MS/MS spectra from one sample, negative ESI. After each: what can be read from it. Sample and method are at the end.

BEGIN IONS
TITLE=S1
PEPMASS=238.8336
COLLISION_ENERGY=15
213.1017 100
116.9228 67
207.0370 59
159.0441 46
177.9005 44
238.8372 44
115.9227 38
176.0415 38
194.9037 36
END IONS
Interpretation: Reads as inorganic or metal-containing ion. A better scan would help confirm this. The spectrum may be mixed. RT = 608 s

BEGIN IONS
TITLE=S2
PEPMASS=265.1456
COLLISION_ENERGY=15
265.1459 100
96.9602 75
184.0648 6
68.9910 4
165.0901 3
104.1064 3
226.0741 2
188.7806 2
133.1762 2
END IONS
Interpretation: Likely Dodecyl sulfate, CCCCCCCCCCCCOS(=O)(=O)O or a close isomer (C12H26O4S, [M-H]-). Likely class: Organic sulfuric acids and derivatives. A better scan would help confirm this. RT = 613 s.
Possible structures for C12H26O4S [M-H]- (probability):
  Dodecyl sulfate, CCCCCCCCCCCCOS(=O)(=O)O 74%
  none of these 26%
Annotated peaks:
  96.9602: HO4S-
  265.1459: precursor

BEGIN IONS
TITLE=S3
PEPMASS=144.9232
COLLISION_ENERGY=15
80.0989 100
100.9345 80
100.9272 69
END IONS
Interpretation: Reads as inorganic or metal-containing ion. A better scan would help confirm this. RT = 619 s

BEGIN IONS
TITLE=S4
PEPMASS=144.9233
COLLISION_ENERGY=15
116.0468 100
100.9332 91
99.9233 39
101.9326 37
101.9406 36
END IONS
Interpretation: Reads as metal adduct ion. A better scan would help confirm this. RT = 635 s

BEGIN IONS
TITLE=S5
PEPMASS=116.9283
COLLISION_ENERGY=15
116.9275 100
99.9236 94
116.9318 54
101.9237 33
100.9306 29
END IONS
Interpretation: Reads as inorganic or metal-containing ion. A better scan would help confirm this. RT = 646 s

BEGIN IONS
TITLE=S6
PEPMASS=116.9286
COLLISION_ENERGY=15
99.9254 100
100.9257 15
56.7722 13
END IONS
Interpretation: Reads as inorganic or metal-containing ion. A better scan would help confirm this. RT = 655 s

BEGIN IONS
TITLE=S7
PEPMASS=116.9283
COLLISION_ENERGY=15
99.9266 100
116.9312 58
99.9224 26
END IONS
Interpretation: Reads as inorganic or metal-containing ion. A better scan would help confirm this. RT = 670 s

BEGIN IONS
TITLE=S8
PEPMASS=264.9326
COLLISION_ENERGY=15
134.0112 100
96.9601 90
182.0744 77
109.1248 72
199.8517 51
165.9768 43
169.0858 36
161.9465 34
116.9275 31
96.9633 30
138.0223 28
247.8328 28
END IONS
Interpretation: Reads as inorganic or metal-containing ion. A better scan would help confirm this. RT = 672 s

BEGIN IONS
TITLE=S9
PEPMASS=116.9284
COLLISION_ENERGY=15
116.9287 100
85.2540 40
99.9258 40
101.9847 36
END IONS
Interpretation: Reads as inorganic or metal-containing ion. A better scan would help confirm this. RT = 678 s

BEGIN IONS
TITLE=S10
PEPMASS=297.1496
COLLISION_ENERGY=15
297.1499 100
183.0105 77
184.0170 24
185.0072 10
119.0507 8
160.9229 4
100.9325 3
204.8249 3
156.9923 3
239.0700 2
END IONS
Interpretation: Candidate ion formulas, none certain: C19H21O3- (score 0.94, explains 45%). If right, neutral C19H22O3, [M-H]-. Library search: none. RT = 682 s

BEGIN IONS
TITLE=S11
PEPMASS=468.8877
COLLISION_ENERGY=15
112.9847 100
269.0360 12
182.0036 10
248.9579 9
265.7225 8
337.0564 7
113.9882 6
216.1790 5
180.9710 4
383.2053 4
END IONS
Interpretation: Reads as inorganic or metal-containing ion. RT = 687 s

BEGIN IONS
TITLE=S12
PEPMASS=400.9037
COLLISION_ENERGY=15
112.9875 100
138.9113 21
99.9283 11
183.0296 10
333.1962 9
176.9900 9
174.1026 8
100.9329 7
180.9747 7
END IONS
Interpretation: Reads as inorganic or metal-containing ion. RT = 695 s

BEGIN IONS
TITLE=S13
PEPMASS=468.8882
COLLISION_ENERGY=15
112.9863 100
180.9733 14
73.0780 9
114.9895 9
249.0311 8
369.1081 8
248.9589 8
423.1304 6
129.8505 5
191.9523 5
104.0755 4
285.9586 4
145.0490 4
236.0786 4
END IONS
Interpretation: Reads as inorganic or metal-containing ion. RT = 728 s

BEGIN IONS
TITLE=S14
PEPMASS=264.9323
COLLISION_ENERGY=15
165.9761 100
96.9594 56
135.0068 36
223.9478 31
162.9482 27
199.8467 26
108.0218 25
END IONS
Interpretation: Reads as inorganic or metal-containing ion. A better scan would help confirm this. RT = 756 s

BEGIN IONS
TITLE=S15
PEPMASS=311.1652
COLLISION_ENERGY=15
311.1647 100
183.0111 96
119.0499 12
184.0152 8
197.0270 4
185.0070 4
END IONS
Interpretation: No confident formula. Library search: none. RT = 772 s

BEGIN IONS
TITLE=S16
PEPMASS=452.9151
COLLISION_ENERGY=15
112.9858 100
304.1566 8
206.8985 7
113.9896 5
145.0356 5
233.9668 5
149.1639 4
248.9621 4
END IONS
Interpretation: Reads as inorganic or metal-containing ion. RT = 799 s

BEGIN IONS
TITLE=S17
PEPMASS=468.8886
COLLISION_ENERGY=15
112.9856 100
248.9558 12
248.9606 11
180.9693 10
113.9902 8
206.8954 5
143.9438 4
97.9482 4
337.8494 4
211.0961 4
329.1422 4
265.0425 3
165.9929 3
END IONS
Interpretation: Reads as inorganic or metal-containing ion. RT = 804 s

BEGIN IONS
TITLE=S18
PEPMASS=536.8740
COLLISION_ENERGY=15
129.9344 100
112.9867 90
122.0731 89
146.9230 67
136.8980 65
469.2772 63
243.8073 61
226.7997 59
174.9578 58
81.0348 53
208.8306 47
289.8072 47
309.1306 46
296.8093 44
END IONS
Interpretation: Reads as inorganic or metal-containing ion. A better scan would help confirm this. RT = 804 s

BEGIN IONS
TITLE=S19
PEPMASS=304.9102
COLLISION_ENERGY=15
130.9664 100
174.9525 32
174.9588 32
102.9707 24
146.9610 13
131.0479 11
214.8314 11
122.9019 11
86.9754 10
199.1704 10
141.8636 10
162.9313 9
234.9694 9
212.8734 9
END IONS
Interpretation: Reads as inorganic or metal-containing ion. A better scan would help confirm this. RT = 807 s

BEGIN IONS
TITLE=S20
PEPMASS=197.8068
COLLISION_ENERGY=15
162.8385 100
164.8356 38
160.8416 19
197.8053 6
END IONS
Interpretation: Reads as inorganic or metal-containing ion. RT = 814 s

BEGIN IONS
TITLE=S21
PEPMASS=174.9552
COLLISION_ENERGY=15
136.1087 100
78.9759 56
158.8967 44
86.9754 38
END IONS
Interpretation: Reads as inorganic or metal-containing ion. A better scan would help confirm this. RT = 817 s

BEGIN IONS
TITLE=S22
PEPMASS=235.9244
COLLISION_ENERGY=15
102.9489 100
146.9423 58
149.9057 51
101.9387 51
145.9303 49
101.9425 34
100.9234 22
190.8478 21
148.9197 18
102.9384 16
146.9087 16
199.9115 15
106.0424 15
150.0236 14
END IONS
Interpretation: Reads as inorganic or metal-containing ion. A better scan would help confirm this. RT = 819 s

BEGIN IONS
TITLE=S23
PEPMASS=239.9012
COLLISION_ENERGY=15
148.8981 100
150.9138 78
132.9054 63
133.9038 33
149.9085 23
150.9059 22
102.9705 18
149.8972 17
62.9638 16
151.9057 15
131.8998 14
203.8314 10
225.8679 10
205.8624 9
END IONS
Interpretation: Reads as inorganic or metal-containing ion. RT = 819 s

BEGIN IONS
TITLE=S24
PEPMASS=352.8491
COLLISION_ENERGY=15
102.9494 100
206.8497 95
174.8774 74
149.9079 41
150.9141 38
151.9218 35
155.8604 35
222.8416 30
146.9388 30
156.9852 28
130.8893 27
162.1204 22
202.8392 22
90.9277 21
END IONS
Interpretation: Reads as inorganic or metal-containing ion. A better scan would help confirm this. RT = 822 s

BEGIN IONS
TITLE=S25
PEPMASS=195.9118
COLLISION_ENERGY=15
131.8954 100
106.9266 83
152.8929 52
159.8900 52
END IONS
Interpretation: Tentative composition C5HCl3NO-. Much of the strong signal is not assigned to this ion. RT = 823 s

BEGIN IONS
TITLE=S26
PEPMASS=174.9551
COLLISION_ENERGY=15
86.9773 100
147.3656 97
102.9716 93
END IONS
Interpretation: Reads as inorganic or metal-containing ion. A better scan would help confirm this. RT = 827 s

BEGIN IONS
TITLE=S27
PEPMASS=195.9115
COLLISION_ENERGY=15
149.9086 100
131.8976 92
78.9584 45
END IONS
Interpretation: Reads as inorganic or metal-containing ion. RT = 832 s

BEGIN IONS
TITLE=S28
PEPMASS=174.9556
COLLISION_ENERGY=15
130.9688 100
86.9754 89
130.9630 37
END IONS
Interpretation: Reads as inorganic or metal-containing ion. A better scan would help confirm this. RT = 851 s

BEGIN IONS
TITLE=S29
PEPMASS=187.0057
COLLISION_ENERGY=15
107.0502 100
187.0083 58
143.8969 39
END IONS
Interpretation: C7H7O4S-; most likely C7H8O4S as [M-H]-. No structure assigned. A better scan would help confirm this. RT = 855 s.
Possible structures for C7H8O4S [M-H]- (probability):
  p-Cresol sulfate, Cc1ccc(OS(=O)(=O)O)cc1 21%
  o-cresol sulfate, Cc1ccccc1OS(=O)(=O)O 8%
  none of these 71%
Annotated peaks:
  107.0502: C7H7O- (SO3 lost)
  187.0083: precursor

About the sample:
Acquired on: Waters SYNAPT G2-S
